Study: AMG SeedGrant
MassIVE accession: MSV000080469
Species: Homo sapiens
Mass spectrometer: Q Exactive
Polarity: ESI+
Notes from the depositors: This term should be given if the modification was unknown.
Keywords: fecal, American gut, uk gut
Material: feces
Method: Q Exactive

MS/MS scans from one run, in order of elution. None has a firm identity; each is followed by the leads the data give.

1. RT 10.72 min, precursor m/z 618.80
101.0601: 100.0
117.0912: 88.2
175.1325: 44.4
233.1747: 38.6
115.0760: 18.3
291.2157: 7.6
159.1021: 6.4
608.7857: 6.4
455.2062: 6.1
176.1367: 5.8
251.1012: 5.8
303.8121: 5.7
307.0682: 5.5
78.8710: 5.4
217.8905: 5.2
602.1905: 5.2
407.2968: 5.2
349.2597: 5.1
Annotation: Small ions: 159.1021 C8H15O3+, 117.0912 C6H13O2+, 115.0760 C6H11O2+, 101.0601 C5H9O2+.

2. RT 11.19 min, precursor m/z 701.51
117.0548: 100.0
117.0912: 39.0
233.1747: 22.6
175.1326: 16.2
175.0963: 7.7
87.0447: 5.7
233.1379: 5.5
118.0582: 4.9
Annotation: Small ions: 117.0912 C6H13O2+, 117.0548 C5H9O3+, 87.0447 C4H7O2+.

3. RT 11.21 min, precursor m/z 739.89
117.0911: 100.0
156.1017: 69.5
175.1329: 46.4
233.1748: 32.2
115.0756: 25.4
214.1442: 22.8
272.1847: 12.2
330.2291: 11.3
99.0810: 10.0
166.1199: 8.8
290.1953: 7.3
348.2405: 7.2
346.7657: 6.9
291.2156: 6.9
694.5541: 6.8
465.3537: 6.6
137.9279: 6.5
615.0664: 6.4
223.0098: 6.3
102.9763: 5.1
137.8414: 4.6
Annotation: Small ions: 156.1017 C8H14NO2+, 117.0911 C6H13O2+, 115.0756 C6H11O2+, 99.0810 C6H11O+.

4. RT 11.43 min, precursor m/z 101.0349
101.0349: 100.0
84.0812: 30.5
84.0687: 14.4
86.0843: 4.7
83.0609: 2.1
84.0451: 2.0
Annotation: Unknown.

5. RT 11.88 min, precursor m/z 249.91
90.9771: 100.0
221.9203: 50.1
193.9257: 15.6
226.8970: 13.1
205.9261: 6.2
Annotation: Reads as inorganic or metal-containing ion. Confidence 0.80.

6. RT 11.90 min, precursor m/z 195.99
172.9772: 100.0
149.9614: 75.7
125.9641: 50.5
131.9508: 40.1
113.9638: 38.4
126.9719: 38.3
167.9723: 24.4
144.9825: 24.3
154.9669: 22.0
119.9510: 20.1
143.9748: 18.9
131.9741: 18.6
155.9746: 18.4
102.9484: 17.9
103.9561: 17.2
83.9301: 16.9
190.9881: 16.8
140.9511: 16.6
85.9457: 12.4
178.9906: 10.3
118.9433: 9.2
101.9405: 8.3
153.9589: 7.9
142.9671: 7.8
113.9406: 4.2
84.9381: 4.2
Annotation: Reads as inorganic or metal-containing ion. Confidence 0.80.
